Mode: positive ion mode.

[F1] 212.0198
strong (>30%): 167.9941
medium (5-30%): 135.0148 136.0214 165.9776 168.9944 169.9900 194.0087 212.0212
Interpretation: Likely 2-(1,3-benzothiazol-2-ylsulfanyl)ethanol, OCCSc1nc2ccccc2s1 (C9H9NOS2, [M+H]+). Class: Benzothiazoles. Retention 4.1 min.
Ranked candidates for C9H9NOS2 [M+H]+: 2-(1,3-benzothiazol-2-ylsulfanyl)ethanol, OCCSc1nc2ccccc2s1 (0.73); 1-(1,3-benzothiazol-2-ylsulfanyl)ethanol, CC(O)Sc1nc2ccccc2s1 (0.03); 2-(2,1-benzothiazol-3-ylsulfanyl)ethanol, OCCSc1snc2ccccc12 (0.03); something else (0.21)
Peak assignments: m/z 136.0214 C7H6NS+ from *c1nc2ccccc2s1; m/z 165.9776 C7H4NS2+ (C2H6O lost); m/z 167.9941 C7H6NS2+ (C2H4O lost); m/z 194.0087 C9H8NS2+ (H2O lost); m/z 212.0212 C9H10NOS2+ (precursor)

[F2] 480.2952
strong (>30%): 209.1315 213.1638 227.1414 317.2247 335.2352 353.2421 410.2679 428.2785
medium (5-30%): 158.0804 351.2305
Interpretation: Tentative composition C26H42NO7+. A better scan would help confirm this. Retention 4.1 min.
Peak assignments: m/z 158.0804 C7H12NO3+; m/z 209.1315 C16H17+; m/z 213.1638 C16H21+; m/z 317.2247 C24H29+ (C2H13NO7 lost); m/z 335.2352 C24H31O+ (C2H11NO6 lost); m/z 351.2305 C24H31O2+ (C2H11NO5 lost)

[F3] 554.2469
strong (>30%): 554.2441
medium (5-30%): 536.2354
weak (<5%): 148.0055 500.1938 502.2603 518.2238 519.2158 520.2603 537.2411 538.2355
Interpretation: Neutral losses: H2O to 536.2354. Ranked ion formulas (unconfirmed): C33H36N3O3S+ (77% of fragment height). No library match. Retention 4.3 min.

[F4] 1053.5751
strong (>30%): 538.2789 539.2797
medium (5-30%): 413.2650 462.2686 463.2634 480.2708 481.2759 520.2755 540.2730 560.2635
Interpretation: Composition C52H90N2NaO14S2+; not identified further. Some main peaks are unassigned, so the spectrum may be mixed. Retention 4.4 min.

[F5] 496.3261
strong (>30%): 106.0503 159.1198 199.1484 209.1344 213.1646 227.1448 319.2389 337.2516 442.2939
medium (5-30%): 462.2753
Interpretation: Composition C27H46NO7+; not identified further. A better scan would help confirm this. Retention 4.4 min.

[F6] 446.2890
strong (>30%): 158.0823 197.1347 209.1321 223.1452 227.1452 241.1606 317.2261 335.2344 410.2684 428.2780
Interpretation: Composition C26H40NO5+; not identified further. This ion alone may not settle the call. Retention 4.5 min.

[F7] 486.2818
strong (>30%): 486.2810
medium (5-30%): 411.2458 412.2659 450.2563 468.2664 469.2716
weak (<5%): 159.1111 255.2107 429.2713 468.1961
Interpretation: Ion C26H41NNaO6+, likely [M+Na]+ of C26H41NO6; structure open. Retention 4.5 min.

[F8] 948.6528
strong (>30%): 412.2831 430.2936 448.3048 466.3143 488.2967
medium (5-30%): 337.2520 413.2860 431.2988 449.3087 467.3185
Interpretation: Tentative composition C52H90N3O12+. This ion alone may not settle the call. Retention 4.6 min.
Peak assignments: m/z 337.2520 C24H33O+; m/z 412.2831 C26H38NO3+; m/z 448.3048 C26H42NO5+

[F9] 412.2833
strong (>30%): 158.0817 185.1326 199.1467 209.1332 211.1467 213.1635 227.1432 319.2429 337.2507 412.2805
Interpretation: Ion C26H38NO3+, likely [M+H-2H2O]+ of C26H41NO5; structure open. Class: Steroids and steroid derivatives. Retention 4.6 min.
Peak assignments: m/z 158.0817 C7H12NO3+; m/z 185.1326 C14H17+; m/z 209.1332 C16H17+; m/z 211.1467 C16H19+; m/z 213.1635 C16H21+ (C10H17NO3 lost); m/z 227.1432 C16H19O+ (C10H19NO2 lost); m/z 319.2429 C24H31+ (C2H7NO3 lost); m/z 337.2507 C24H33O+ (C2H5NO2 lost); m/z 412.2805 C26H38NO3+ (precursor)

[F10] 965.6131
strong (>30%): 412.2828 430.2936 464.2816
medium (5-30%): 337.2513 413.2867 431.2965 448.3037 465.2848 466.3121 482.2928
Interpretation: Tentative composition C54H93O10S2+. This ion alone may not settle the call. Retention 4.7 min.
Peak assignments: m/z 337.2513 C24H33O+

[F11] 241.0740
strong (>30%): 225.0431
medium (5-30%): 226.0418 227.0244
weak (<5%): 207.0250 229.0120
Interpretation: Reads as siloxane background ion. Retention 4.7 min.

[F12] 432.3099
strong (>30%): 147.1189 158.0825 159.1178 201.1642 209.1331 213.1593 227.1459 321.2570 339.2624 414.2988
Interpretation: Composition C26H42NO4+; not identified further. Some main peaks are unassigned, so the spectrum may be mixed. Retention 4.8 min.

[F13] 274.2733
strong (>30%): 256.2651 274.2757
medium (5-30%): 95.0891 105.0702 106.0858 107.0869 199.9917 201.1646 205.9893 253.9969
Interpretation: Tentative composition C16H36NO2+. Retention 4.8 min.

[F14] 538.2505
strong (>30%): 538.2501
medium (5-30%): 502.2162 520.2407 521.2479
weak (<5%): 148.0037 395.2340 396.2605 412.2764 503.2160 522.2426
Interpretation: Neutral losses: H2O to 520.2407, H2O + NH3 to 503.2160. No formula scored well. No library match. Retention 4.8 min.

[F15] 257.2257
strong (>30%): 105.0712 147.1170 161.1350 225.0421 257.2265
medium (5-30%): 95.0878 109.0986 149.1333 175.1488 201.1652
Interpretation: Tentative composition C19H29+. Some main peaks are unassigned, so the spectrum may be mixed. Retention 4.9 min.

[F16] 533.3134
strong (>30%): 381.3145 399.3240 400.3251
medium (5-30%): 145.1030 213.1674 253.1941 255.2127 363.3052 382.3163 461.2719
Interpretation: Composition C27H49O8S+; not identified further. A better scan would help confirm this. Some main peaks are unassigned, so the spectrum may be mixed. Retention 4.9 min.

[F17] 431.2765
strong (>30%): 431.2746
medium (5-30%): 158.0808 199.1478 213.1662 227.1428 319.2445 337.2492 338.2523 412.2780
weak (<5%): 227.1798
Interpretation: Tentative composition C24H40NaO5+. A better scan would help confirm this. Retention 5.0 min.

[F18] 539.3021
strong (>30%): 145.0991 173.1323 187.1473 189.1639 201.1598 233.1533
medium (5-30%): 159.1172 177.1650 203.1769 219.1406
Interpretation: Ion C27H48NaO7S+, likely [M+Na]+ of C27H48O7S; structure open. Class: Steroids and steroid derivatives. A better scan would help confirm this. Retention 5.0 min.
Peak assignments: m/z 159.1172 C12H15+; m/z 173.1323 C13H17+; m/z 187.1473 C14H19+; m/z 189.1639 C14H21+; m/z 219.1406 C11H23O2S+; m/z 233.1533 C15H21O2+

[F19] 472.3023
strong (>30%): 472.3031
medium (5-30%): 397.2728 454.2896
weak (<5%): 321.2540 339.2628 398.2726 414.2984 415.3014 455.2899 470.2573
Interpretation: Tentatively Glycoursodeoxycholic acid, CC(CCC(=O)NCC(=O)O)C1CCC2C3C(O)CC4CC(O)CCC4(C)C3CCC12C or a related isomer (C26H43NO5, [M+Na]+). Class: Steroids and steroid derivatives. A better scan would help confirm this. Retention 5.2 min.
Ranked candidates for C26H43NO5 [M+Na]+: glycodeoxycholic acid, CC(CCC(=O)NCC(=O)O)C1CCC2C3CCC4CC(O)CCC4(C)C3CC(O)C12C (0.22); Glycohyodeoxycholic acid, CC(CCC(=O)NCC(=O)O)C1CCC2C3CC(O)C4CC(O)CCC4(C)C3CCC12C (0.07); Glycoursodeoxycholic acid, CC(CCC(=O)NCC(=O)O)C1CCC2C3C(O)CC4CC(O)CCC4(C)C3CCC12C (0.04); something else (0.67)
Peak assignments: m/z 454.2896 C26H41NNaO4+ (H2O lost); m/z 472.3031 C26H43NNaO5+ (precursor)

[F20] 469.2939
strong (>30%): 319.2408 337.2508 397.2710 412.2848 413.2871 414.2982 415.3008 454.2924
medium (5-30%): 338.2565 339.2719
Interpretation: Tentative composition C27H42NaO5+. This ion alone may not settle the call. Retention 5.2 min.

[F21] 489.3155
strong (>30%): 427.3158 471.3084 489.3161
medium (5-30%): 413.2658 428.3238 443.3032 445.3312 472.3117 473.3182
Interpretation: Ion C27H46NaO6+, likely [M+Na]+ of C27H46O6; structure open. Class: Steroids and steroid derivatives. Retention 5.2 min.
Ranked candidates for C27H46O6 [M+Na]+: CC(CCC(O)C(C)C(=O)O)C1CCC2C3C(O)CC4CC(O)CCC4(C)C3CC(O)C12C (0.07); CC(CCCC(C)(O)C(=O)O)C1CCC2C3C(O)CC4CC(O)CCC4(C)C3CC(O)C12C (0.05); something else (0.88)
Peak assignments: m/z 427.3158 C26H44NaO3+ (CH2O3 lost); m/z 428.3238 C26H45NaO3+•; m/z 445.3312 C26H46NaO4+ (CO2 lost); m/z 471.3084 C27H44NaO5+ (H2O lost); m/z 489.3161 C27H46NaO6+ (precursor)

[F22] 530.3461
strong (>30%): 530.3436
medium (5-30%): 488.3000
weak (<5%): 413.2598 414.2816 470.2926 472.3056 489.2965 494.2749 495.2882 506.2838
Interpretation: Tentative composition C29H49NNaO6+. This ion alone may not settle the call. Retention 5.3 min.
Peak assignments: m/z 414.2816 C20H41NNaO6+ (C9H8 lost); m/z 488.3000 C26H43NNaO6+ (C3H6 lost); m/z 530.3436 C29H49NNaO6+ (precursor)

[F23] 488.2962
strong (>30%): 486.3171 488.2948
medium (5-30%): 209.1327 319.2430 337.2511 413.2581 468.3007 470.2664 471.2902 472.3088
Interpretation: Tentative composition C26H43NNaO6+. A better scan would help confirm this. Retention 5.3 min.

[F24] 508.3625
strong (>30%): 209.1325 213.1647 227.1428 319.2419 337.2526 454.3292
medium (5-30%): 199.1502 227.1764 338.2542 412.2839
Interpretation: Composition C29H50NO6+; not identified further. A better scan would help confirm this. Retention 5.3 min.

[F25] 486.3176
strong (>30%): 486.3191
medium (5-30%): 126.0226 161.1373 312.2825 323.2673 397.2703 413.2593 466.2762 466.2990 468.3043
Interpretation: No formula scored well. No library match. Retention 5.3 min.

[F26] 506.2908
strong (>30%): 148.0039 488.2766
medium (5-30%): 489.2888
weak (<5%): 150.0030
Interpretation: Ion C26H45NNaO5S+, likely [M+Na]+ of C26H45NO5S; structure open. A better scan would help confirm this. Retention 5.4 min.
Peak assignments: m/z 148.0039 C2H7NNaO3S+; m/z 489.2888 C26H44NNaO4S+•

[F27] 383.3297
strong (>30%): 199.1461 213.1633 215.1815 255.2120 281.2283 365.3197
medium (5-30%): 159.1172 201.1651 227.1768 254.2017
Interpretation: Composition C27H43O+; not identified further. A better scan would help confirm this. Retention 5.4 min.

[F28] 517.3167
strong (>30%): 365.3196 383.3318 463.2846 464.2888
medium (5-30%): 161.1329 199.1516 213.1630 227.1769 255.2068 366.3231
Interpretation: Ion C27H49O7S+, likely [M+H]+ of C27H48O7S; structure open. A better scan would help confirm this. Retention 5.4 min.
Peak assignments: m/z 161.1329 C12H17+; m/z 199.1516 C12H23S+; m/z 213.1630 C16H21+; m/z 383.3318 C24H47OS+ (C3H2O6 lost); m/z 463.2846 C27H43O4S+ (3 H2O lost)

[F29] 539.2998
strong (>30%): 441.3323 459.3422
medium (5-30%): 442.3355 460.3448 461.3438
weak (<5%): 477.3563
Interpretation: Ion C27H48NaO7S+, likely [M+Na]+ of C27H48O7S; structure open. Class: Steroids and steroid derivatives. Retention 5.5 min.
Peak assignments: m/z 441.3323 C27H46NaO3+ (H2O4S lost); m/z 459.3422 C27H48NaO4+ (SO3 lost)

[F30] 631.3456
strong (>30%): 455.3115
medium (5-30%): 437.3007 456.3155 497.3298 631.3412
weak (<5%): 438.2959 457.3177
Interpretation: Ion C33H52NaO10+, likely [M+Na]+ of C33H52O10; structure open. Class: Steroids and steroid derivatives. Retention 5.5 min.
Peak assignments: m/z 437.3007 C27H42NaO3+ (C6H10O7 lost); m/z 455.3115 C27H44NaO4+ (C6H8O6 lost); m/z 631.3412 C33H52NaO10+ (precursor)

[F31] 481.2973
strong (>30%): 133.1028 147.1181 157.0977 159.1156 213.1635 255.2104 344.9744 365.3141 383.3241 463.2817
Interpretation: Tentative composition C27H45O5S+. A better scan would help confirm this. Some main peaks are unassigned, so the spectrum may be mixed. Retention 5.5 min.

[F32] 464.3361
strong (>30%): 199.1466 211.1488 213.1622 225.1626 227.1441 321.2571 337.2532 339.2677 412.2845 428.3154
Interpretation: Composition C27H46NO5+; not identified further. A better scan would help confirm this. Retention 5.5 min.

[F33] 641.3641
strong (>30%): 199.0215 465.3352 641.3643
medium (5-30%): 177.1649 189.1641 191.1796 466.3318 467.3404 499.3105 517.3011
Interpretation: Ion C35H54NaO9+, likely [M+Na]+ of C35H54O9; structure open. Retention 5.6 min.
Ranked candidates for C35H54O9 [M+Na]+: CC1(C)CCC2C(=O)CC3(C)C(=CCC4C5(C)CCC(OC6OC(C(=O)O)C(O)C(O)C6O)C(C)(CO)C5CCC43C)C2C1 (0.20); CC1(C)CCC2(O)C(=O)CC3(C)C(=CCC4C5(C)CCC(OC6OC(C(=O)O)C(O)C(O)C6O)C(C)(C)C5CCC43C)C2C1 (0.14); something else (0.66)
Peak assignments: m/z 189.1641 C14H21+; m/z 191.1796 C14H23+; m/z 199.0215 C6H8NaO6+; m/z 641.3643 C35H54NaO9+ (precursor)

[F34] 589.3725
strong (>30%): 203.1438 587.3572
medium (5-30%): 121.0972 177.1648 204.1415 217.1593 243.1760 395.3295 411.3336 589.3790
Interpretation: Tentative composition C34H53O8+. Retention 5.6 min.
Peak assignments: m/z 177.1648 C13H21+; m/z 203.1438 C14H19O+; m/z 217.1593 C15H21O+; m/z 395.3295 C28H43O+ (C6H10O7 lost); m/z 589.3790 C34H53O8+ (precursor)

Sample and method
Source given for the study: animalia
MS platform: maXis
Preparation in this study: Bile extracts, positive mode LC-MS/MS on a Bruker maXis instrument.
Material: bile
Method: positive mode LC-MS/MS, maXis
Study: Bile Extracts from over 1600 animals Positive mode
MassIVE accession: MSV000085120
